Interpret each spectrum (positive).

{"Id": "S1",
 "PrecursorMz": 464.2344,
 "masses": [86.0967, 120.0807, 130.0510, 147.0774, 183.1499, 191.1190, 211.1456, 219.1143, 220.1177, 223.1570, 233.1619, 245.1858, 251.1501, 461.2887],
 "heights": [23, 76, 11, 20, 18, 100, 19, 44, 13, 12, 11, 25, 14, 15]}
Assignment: Fragments with one fitting formula: 120.0807 C8H10N+, 86.0967 C5H12N+. Often a marker: 120.0807 (phenylalanine immonium), 86.0967 (leucine or isoleucine immonium); isomers are possible. RT 265 s.

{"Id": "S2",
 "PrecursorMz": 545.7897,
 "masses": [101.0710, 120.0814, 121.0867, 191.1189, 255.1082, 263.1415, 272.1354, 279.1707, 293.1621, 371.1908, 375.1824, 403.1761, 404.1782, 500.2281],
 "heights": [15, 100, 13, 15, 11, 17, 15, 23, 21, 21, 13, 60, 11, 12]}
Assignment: Fragments with one fitting formula: 120.0814 C8H10N+, 101.0710 C4H9N2O+. Often a marker: 120.0814 (phenylalanine immonium); isomers are possible. RT 266 s.

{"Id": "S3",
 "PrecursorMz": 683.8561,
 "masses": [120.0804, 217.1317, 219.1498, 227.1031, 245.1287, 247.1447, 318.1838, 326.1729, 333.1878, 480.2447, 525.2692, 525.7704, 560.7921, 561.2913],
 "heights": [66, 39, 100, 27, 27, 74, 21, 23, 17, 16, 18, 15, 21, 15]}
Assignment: No annotation. RT 271 s.

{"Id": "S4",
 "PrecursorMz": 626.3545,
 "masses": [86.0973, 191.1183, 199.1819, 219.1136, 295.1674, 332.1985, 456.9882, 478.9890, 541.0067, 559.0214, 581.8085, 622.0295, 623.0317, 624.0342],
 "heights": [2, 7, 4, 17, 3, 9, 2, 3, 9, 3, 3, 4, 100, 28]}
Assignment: Likely formula C33H47N5O7 ([M+H]+, ion C33H48N5O7+). Much of the strong signal is not assigned to this ion. RT 271 s.

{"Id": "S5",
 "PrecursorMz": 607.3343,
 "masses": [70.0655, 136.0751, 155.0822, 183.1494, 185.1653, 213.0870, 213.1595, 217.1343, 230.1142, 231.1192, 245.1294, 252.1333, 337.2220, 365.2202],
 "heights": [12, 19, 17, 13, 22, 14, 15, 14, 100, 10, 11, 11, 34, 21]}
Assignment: Fragments with one fitting formula: 155.0822 C7H11N2O2+, 70.0655 C4H8N+. Candidate ion formulas, none certain: C30H47N4O9+ 0.10. RT 273 s.

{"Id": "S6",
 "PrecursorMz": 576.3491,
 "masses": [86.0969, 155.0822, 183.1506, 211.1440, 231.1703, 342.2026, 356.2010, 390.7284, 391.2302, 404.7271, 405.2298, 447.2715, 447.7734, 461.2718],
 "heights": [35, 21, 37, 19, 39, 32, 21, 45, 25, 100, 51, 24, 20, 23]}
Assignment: Fragments with one fitting formula: 155.0822 C7H11N2O2+, 86.0969 C5H12N+. Often a marker: 86.0969 (leucine or isoleucine immonium); isomers are possible. RT 273 s.

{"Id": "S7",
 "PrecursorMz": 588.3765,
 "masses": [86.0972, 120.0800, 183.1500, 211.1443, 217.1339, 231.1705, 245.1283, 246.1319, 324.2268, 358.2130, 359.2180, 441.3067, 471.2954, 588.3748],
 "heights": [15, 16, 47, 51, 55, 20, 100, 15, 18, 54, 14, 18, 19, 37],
 "annotation": ["C5H12N+", "", "C10H19N2O+", "C11H19N2O2+", "C13H17N2O+", "C11H23N2O3+", "C14H17N2O2+", "", "", "C20H28N3O3+", "", "C22H41N4O5+", "", "precursor"]}
Assignment: [M+H]+ of C31H49N5O6; a weak lead is CCC(C)C(NC(=O)C1CCCN1C(=O)C(N)Cc1ccccc1)C(=O)NC(CC(C)C)C(=O)NC(C(=O)O)C(C)C or something close to it. Class: Polypeptides. RT 275 s.
Possible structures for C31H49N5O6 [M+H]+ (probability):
  CCC(C)C(NC(=O)C(NC(=O)C1CCCN1C(=O)C(N)Cc1ccccc1)C(C)CC)C(=O)NC(C(=O)O)C(C)C 0.15
  CCC(C)C(NC(=O)C1CCCN1C(=O)C(N)Cc1ccccc1)C(=O)NC(CC(C)C)C(=O)NC(C(=O)O)C(C)C 0.04
  other 0.81

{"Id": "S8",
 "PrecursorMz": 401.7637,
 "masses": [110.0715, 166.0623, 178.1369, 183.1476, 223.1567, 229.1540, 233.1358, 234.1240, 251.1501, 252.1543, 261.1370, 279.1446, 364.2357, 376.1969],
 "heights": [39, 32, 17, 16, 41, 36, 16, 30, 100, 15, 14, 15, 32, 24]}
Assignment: Fragments with one fitting formula: 110.0715 C5H8N3+. Often a marker: 110.0715 (histidine immonium); isomers are possible. RT 277 s.

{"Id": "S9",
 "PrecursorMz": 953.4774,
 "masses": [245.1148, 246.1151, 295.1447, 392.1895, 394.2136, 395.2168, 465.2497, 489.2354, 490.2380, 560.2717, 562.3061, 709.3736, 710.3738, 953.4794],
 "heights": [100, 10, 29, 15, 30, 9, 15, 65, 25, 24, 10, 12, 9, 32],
 "annotation": ["C11H13N6O+", "C17H14N2+•", "C18H19N2O2+", "", "C23H28N3O3+", "", "", "", "", "C27H38N5O8+", "", "", "", "precursor"]}
Assignment: Ion formula probably C50H65N8O11+. RT 278 s.
Possible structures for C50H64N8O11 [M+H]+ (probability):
  CC(NC(=O)C(NC(=O)C(Cc1ccccc1)NC(=O)C(N)Cc1ccccc1)C(C)C)C(=O)N1CCCC1C(=O)NC(Cc1ccccc1)C(=O)N1CCCC1C(=O)NC(CCC(=O)O)C(=O)O (in silico) 0.12
  other 0.88

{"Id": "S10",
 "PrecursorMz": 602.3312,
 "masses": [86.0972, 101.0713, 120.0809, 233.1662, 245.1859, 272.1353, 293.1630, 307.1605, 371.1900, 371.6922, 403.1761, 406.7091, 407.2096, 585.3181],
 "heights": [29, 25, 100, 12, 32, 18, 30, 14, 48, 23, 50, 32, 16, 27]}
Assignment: Fragments with one fitting formula: 120.0809 C8H10N+, 101.0713 C4H9N2O+, 86.0972 C5H12N+. Often a marker: 120.0809 (phenylalanine immonium), 86.0972 (leucine or isoleucine immonium); isomers are possible. RT 284 s.

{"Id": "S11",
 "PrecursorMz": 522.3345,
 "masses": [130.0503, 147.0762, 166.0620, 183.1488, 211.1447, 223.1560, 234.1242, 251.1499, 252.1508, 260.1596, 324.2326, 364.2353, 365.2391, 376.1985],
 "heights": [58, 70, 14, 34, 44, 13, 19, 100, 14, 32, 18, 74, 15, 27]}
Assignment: Fragments with one fitting formula: 147.0762 C5H11N2O3+, 130.0503 C5H8NO3+. RT 284 s.

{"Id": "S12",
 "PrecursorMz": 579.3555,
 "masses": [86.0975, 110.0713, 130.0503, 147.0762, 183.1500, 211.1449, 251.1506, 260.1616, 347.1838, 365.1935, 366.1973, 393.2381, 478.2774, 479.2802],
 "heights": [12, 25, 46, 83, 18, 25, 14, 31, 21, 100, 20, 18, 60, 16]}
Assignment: Fragments with one fitting formula: 147.0762 C5H11N2O3+, 130.0503 C5H8NO3+, 110.0713 C5H8N3+. Often a marker: 110.0713 (histidine immonium); isomers are possible. RT 287 s.

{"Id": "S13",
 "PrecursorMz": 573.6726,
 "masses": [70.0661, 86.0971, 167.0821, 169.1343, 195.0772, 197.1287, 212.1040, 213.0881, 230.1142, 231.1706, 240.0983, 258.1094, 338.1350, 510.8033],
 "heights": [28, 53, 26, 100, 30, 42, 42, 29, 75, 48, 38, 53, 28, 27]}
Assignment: Fragments with one fitting formula: 169.1343 C9H17N2O+, 167.0821 C8H11N2O2+, 86.0971 C5H12N+. Often a marker: 86.0971 (leucine or isoleucine immonium); isomers are possible. RT 291 s.

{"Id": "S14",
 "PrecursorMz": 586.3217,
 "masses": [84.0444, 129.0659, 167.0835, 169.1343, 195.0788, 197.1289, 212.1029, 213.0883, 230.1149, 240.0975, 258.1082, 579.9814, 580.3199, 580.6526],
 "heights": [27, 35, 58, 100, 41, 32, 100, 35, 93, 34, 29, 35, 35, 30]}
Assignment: Fragments with one fitting formula: 169.1343 C9H17N2O+, 129.0659 C5H9N2O2+, 84.0444 C4H6NO+. Often a marker: 84.0444 (glutamate or glutamine fragment); isomers are possible. RT 291 s.

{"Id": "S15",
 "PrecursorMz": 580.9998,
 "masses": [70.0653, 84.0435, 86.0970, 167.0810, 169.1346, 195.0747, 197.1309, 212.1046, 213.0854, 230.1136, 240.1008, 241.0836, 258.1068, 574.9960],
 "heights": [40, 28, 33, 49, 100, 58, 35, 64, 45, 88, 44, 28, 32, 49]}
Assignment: Fragments with one fitting formula: 86.0970 C5H12N+, 70.0653 C4H8N+. Often a marker: 86.0970 (leucine or isoleucine immonium), 70.0653 (proline immonium); isomers are possible. RT 291 s.

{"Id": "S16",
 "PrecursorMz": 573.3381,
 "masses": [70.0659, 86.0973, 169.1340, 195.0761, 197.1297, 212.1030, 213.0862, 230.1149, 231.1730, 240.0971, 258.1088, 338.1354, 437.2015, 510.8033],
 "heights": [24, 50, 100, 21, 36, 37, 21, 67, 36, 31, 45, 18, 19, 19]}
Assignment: Fragments with one fitting formula: 169.1340 C9H17N2O+. RT 292 s.

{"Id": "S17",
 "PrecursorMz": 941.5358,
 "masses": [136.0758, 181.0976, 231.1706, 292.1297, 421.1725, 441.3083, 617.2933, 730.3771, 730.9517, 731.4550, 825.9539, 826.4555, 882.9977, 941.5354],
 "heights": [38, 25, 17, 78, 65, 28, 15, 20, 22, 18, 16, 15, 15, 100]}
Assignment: Fragments with one fitting formula: 136.0758 C8H10NO+. Often a marker: 136.0758 (tyrosine immonium); isomers are possible. RT 294 s.

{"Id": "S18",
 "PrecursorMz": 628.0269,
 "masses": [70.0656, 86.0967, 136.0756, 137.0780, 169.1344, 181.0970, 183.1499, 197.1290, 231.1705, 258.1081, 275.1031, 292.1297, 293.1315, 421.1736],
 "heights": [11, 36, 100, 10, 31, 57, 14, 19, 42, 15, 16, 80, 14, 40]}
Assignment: Fragments with one fitting formula: 169.1344 C9H17N2O+, 136.0756 C8H10NO+, 86.0967 C5H12N+, 70.0656 C4H8N+. Often a marker: 136.0756 (tyrosine immonium), 86.0967 (leucine or isoleucine immonium); isomers are possible. RT 294 s.

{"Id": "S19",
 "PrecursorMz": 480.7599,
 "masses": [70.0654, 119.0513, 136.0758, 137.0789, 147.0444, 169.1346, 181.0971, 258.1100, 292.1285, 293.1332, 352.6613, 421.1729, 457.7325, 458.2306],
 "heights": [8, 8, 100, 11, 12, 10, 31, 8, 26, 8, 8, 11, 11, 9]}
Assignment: Fragments with one fitting formula: 136.0758 C8H10NO+, 70.0654 C4H8N+. Often a marker: 136.0758 (tyrosine immonium); isomers are possible. RT 294 s.

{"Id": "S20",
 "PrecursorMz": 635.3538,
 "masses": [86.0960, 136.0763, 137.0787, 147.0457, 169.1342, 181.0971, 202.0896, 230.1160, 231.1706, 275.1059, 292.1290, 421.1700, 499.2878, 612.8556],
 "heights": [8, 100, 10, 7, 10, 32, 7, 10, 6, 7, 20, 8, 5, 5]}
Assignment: Fragments with one fitting formula: 169.1342 C9H17N2O+, 136.0763 C8H10NO+. Often a marker: 136.0763 (tyrosine immonium); isomers are possible. RT 295 s.

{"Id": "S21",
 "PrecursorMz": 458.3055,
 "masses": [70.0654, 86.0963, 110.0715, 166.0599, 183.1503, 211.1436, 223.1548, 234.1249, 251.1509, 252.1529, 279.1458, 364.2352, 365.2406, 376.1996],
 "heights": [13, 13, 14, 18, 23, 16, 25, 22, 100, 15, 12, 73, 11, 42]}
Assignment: Fragments with one fitting formula: 110.0715 C5H8N3+, 86.0963 C5H12N+, 70.0654 C4H8N+. RT 295 s.

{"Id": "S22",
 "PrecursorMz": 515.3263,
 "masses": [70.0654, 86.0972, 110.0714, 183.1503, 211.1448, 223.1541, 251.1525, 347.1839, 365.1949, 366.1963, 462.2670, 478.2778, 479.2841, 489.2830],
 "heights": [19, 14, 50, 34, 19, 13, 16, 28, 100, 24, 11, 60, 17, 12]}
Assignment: Fragments with one fitting formula: 110.0714 C5H8N3+, 70.0654 C4H8N+. Often a marker: 110.0714 (histidine immonium), 70.0654 (proline immonium); isomers are possible. RT 297 s.

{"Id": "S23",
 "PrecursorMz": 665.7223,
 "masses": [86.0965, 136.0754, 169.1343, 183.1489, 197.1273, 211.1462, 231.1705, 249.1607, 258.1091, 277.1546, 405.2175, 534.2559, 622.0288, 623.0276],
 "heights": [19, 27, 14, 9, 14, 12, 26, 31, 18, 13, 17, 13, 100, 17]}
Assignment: Fragments with one fitting formula: 169.1343 C9H17N2O+, 86.0965 C5H12N+. Often a marker: 86.0965 (leucine or isoleucine immonium); isomers are possible. RT 299 s.

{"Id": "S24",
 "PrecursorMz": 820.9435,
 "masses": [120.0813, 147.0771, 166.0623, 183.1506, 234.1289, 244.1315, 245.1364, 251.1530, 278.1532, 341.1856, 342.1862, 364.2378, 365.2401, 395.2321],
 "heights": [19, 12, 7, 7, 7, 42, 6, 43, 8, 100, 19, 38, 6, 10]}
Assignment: Fragments with one fitting formula: 147.0771 C5H11N2O3+, 120.0813 C8H10N+. Often a marker: 120.0813 (phenylalanine immonium); isomers are possible. RT 312 s.

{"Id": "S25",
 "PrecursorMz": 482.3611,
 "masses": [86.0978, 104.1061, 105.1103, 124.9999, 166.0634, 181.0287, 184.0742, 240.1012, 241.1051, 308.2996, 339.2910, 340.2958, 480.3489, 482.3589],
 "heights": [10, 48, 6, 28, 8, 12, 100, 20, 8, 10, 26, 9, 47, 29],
 "annotation": ["", "", "", "C2H6O4P+", "C5H13NO3P+", "", "C5H15NO4P+", "", "", "", "C21H39O3+", "", "", "precursor"]}
Assignment: Probably LPC O-16:0, C24H52NO6P, as [M+H]+. RT 432 s.

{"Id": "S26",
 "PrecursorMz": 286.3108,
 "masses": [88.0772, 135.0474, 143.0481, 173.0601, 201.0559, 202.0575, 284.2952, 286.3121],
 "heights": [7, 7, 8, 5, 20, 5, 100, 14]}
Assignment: Ion formula probably C18H40NO+. RT 526 s.

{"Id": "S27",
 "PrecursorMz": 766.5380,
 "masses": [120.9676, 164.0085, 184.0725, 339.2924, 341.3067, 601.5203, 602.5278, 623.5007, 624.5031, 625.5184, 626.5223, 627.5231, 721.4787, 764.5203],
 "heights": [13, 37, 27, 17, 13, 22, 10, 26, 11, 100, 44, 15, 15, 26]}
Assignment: The ion is C43H77NO8P+. RT 566 s.

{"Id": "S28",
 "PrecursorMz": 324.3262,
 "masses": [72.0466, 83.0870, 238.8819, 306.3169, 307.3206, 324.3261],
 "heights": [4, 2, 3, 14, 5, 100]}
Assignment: Likely formula C21H41NO ([M+H]+, ion C21H42NO+). RT 576 s.

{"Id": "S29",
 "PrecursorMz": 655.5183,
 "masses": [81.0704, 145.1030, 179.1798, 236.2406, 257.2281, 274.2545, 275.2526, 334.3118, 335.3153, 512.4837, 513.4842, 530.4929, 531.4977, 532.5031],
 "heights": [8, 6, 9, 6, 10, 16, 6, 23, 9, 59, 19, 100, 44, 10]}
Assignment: Fragments with one fitting formula: 81.0704 C6H9+. RT 595 s.

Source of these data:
Source given for the study: food metagenome
Instrument: maXis
Preparation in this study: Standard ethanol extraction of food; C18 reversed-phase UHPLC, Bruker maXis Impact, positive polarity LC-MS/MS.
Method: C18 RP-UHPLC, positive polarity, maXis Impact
Extract: ethanol
Food item: custard
Material: food
Project: GFOP - Food - Plate9 complex
Tags: Global FoodOmics, GFOP, food, complex, metabolome, microbiome
Accession: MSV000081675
